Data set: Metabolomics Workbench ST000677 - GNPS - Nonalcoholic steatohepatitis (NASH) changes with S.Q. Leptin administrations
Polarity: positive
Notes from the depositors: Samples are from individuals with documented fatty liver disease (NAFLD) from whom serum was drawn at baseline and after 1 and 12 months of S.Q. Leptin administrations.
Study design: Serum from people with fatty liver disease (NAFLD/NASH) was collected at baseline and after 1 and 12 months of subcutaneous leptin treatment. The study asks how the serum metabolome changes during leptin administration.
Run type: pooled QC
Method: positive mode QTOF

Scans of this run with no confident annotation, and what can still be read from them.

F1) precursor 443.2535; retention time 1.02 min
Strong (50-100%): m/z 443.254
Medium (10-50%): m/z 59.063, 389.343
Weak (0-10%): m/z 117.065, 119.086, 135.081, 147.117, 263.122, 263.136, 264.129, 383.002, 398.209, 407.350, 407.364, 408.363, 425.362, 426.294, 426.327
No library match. No formula scored well. Low-mass fragments fit 147.117 C11H15+, 119.086 C9H11+.

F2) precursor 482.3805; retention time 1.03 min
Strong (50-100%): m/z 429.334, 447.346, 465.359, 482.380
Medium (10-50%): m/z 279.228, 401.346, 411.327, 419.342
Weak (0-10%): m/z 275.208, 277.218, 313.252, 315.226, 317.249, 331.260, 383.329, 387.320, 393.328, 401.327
Likely formula C28H48O5 ([M+NH4]+, ion C28H52NO5+). Estimated probability 0.83.
Peak formulas, by exact mass: 482.380 = C28H52NO5+ (precursor); 465.359 = C28H49O5+ loss of NH3; 447.346 = C28H47O4+ loss of H2O + NH3; 429.334 = C28H45O3+ loss of 2 H2O + NH3; 411.327 = C28H43O2+ loss of H9NO3; 401.327 = C23H45O5+ loss of C5H7N; 383.329 = C27H43O+ loss of CH9NO4

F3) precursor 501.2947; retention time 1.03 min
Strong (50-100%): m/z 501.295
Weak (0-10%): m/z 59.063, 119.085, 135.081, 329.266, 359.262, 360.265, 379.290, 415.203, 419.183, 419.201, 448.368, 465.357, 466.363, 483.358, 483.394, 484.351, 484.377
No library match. No formula scored well. Low-mass fragments fit 135.081 C9H11O+, 119.085 C9H11+.

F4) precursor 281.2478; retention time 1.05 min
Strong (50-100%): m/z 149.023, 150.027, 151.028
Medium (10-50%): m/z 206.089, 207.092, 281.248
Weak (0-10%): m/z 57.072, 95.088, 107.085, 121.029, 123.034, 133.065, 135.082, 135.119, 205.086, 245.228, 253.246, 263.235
Best ion formula, uncertain: C18H33O2+. Another ion of the same compound would help confirm this. Some main peaks are unassigned, so the spectrum may be mixed.

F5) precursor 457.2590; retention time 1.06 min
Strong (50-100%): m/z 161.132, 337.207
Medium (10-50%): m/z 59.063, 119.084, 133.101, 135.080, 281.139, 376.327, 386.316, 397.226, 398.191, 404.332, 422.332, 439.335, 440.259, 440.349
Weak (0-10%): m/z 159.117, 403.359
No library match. No formula scored well. Low-mass fragments fit 161.132 C12H17+, 159.117 C12H15+, 133.101 C10H13+.

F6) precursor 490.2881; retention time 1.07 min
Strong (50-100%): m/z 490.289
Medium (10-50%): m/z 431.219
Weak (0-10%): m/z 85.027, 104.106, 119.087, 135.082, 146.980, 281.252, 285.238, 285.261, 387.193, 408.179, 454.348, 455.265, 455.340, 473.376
A weak lead: LPC 14:0, C22H46NO7P, [M+Na]+. Estimated probability 0.51.
Peak formulas, by exact mass: 490.289 = C22H46NNaO7P+ (precursor); 431.219 = C19H37NaO7P+ loss of C3H9N; 104.106 = C5H14NO+

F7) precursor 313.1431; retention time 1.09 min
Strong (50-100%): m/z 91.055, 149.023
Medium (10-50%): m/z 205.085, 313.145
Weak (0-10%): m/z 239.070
[M+H]+ of C19H20O4; probably Benzyl butyl phthalate, CCCCOC(=O)c1ccccc1C(=O)OCc1ccccc1 or a near isomer. Class: Benzene and substituted derivatives. Estimated probability 0.81.
Peak formulas, by exact mass: 313.145 = C19H21O4+ (precursor); 239.070 = C15H11O3+ loss of C4H10O; 205.085 = C12H13O3+ loss of C7H8O; 149.023 = C8H5O3+ loss of C11H16O; 91.055 = C7H7+
Ranked candidates for C19H20O4 [M+H]+: Benzyl butyl phthalate, CCCCOC(=O)c1ccccc1C(=O)OCc1ccccc1 0.45; none of these 0.55

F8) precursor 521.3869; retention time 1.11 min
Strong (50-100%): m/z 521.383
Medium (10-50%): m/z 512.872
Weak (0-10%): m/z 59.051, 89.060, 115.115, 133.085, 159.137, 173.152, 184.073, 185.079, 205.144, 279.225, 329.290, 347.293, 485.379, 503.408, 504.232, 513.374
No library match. No formula scored well. Low-mass fragments fit 89.060 C4H9O2+.

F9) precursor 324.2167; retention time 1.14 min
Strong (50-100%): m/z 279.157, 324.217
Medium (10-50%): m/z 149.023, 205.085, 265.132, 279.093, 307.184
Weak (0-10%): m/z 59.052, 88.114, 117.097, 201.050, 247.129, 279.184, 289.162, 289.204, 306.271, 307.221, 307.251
The ion is C18H30NO4+. This scan alone may not settle the call. Estimated probability 0.94.
Peak formulas, by exact mass: 324.217 = C18H30NO4+ (precursor); 289.204 = C18H27NO2+•; 279.184 = C16H25NO3+•; 279.157 = C16H23O4+ loss of C2H7N; 149.023 = C8H5O3+ loss of C10H25NO
Ranked candidates for C18H26O4 [M+NH4]+: Dipentyl phthalate, CCCCCOC(=O)c1ccccc1C(=O)OCCCCC 0.30; none of these 0.70

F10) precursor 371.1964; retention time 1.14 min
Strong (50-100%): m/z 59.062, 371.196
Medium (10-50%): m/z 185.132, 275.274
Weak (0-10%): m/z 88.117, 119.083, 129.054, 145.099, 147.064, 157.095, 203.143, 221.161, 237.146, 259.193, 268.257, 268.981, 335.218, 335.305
Best ion formula, uncertain: C21H27N2O4+. Another ion of the same compound would help confirm this.

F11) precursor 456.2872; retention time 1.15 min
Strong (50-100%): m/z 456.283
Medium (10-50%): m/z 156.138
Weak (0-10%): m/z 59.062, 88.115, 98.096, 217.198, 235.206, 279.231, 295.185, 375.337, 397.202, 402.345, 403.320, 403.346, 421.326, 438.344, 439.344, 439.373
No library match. No formula scored well. Low-mass fragments fit 98.096 C6H12N+.

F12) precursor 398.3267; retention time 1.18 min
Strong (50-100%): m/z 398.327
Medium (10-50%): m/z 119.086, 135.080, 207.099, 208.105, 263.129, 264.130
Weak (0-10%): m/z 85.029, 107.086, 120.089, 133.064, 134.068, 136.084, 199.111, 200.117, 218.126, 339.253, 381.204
Best ion formula, uncertain: C23H44NO4+.

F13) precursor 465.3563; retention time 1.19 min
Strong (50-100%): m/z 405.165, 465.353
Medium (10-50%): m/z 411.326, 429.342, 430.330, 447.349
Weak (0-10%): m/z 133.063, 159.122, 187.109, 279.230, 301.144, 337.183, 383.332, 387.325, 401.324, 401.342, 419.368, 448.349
Best ion formula, uncertain: C28H49O5+. This spectrum alone may not be enough to confirm it.

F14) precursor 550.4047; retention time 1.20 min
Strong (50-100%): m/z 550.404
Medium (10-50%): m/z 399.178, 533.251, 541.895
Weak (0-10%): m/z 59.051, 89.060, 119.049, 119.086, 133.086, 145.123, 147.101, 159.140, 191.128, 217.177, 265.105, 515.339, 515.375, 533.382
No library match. No formula scored well. Low-mass fragments fit 145.123 C8H17O2+, 119.086 C9H11+, 89.060 C4H9O2+.

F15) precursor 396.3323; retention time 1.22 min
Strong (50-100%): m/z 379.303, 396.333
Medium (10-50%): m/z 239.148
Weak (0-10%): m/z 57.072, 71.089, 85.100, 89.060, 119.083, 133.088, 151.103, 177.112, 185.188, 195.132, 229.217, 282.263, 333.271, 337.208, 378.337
Best ion formula, uncertain: C20H46NO6+. This spectrum alone may not be enough to confirm it. Estimated probability 0.60.
Peak formulas, by exact mass: 396.333 = C20H46NO6+ (precursor); 379.303 = C20H43O6+ loss of NH3; 239.148 = C10H23O6+ loss of C10H23N; 177.112 = C8H17O4+; 89.060 = C4H9O2+
Ranked candidates for C20H42O6 [M+NH4]+: 2-[2-[2-[2-(2-decoxyethoxy)ethoxy]ethoxy]ethoxy]ethanol, CCCCCCCCCCOCCOCCOCCOCCOCCO 0.30; CCCCC(C)CCCCOCCOCCOCCOCCOCCO 0.03; none of these 0.67
